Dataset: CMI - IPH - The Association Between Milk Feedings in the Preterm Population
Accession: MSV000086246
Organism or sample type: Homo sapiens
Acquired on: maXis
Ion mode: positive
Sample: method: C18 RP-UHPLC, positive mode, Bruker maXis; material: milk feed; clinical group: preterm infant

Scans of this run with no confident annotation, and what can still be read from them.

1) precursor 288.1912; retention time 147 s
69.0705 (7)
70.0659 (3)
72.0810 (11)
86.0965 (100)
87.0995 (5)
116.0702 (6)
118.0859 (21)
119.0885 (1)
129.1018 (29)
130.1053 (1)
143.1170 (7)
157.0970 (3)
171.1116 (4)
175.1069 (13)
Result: Tentatively Ile-Gly-Val, CCC(C)C(N)C(=O)NCC(=O)NC(C(=O)O)C(C)C or a related isomer (C13H25N3O4, [M+H]+).
Ranked candidates for C13H25N3O4 [M+H]+: Ile-Gly-Val, CCC(C)C(N)C(=O)NCC(=O)NC(C(=O)O)C(C)C: 57%; Leu-Gly-Val, CC(C)CC(N)C(=O)NCC(=O)NC(C(=O)O)C(C)C: 6%; something else: 37%
Peak assignments: 175.1069: C7H15N2O3+ (loss of C6H11NO); 143.1170: C7H15N2O+ (loss of C6H11NO3); 129.1018: C6H13N2O+ (loss of C7H13NO3); 118.0859: C5H12NO2+ (loss of C8H14N2O2); 116.0702: C5H10NO2+ (loss of C8H16N2O2); 86.0965: C5H12N+; 72.0810: C4H10N+; 69.0705: C5H9+

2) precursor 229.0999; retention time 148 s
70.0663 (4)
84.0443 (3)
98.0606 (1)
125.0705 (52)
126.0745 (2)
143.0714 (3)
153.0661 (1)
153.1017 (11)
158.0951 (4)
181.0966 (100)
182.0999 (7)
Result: Tentatively cyclo(methionylpropyl), CSCCC1NC(=O)C2CCCN2C1=O or a related isomer (C10H16N2O2S, [M+H]+).
Ranked candidates for C10H16N2O2S [M+H]+: cyclo(methionylpropyl), CSCCC1NC(=O)C2CCCN2C1=O: 60%; something else: 40%
Peak assignments: 181.0966: C9H13N2O2+ (loss of CH4S); 153.1017: C8H13N2O+ (loss of C2H4OS); 125.0705: C6H9N2O+ (loss of C4H8OS)

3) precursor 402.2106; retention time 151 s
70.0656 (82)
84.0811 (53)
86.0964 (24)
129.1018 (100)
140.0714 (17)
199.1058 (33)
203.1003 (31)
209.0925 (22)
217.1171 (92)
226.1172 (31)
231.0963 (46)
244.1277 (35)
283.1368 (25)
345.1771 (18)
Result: By mass alone: 86.0964 C5H12N+, 84.0811 C5H10N+, 70.0656 C4H8N+. Often a marker: 86.0964 (leucine or isoleucine immonium), 84.0811 (lysine or pipecolate immonium), 70.0656 (proline immonium); isomers are possible.

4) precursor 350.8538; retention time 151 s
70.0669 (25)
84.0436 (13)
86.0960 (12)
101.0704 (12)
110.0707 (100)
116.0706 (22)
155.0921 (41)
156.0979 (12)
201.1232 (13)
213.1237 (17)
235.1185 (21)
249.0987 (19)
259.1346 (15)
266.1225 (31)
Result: By mass alone: 116.0706 C5H10NO2+, 101.0704 C4H9N2O+, 86.0960 C5H12N+, 84.0436 C4H6NO+.

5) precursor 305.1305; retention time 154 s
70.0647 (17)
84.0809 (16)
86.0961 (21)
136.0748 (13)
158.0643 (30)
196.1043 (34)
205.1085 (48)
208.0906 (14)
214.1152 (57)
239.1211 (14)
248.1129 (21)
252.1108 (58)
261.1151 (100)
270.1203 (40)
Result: By mass alone: 86.0961 C5H12N+, 84.0809 C5H10N+, 70.0647 C4H8N+. Often a marker: 86.0961 (leucine or isoleucine immonium), 84.0809 (lysine or pipecolate immonium), 70.0647 (proline immonium); isomers are possible.

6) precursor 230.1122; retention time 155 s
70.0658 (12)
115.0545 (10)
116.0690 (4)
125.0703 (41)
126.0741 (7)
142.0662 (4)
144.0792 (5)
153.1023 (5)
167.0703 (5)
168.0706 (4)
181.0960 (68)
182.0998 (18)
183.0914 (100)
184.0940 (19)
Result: By mass alone: 70.0658 C4H8N+.

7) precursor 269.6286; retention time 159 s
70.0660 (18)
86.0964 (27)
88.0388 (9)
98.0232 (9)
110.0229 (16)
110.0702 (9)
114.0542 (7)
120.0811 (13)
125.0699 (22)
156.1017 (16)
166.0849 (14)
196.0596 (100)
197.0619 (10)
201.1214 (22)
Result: Not annotated.

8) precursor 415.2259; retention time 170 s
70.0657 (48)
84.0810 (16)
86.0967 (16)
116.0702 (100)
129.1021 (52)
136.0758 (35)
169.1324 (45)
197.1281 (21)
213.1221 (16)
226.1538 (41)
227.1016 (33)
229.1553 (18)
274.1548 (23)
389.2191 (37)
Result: Tentative formulas, best first: C20H35N2O5S+ 0.14. By mass alone: 136.0758 C8H10NO+, 129.1021 C6H13N2O+, 116.0702 C5H10NO2+, 86.0967 C5H12N+, 84.0810 C5H10N+, 70.0657 C4H8N+. Often a marker: 136.0758 (tyrosine immonium), 86.0967 (leucine or isoleucine immonium), 84.0810 (lysine or pipecolate immonium); isomers are possible.
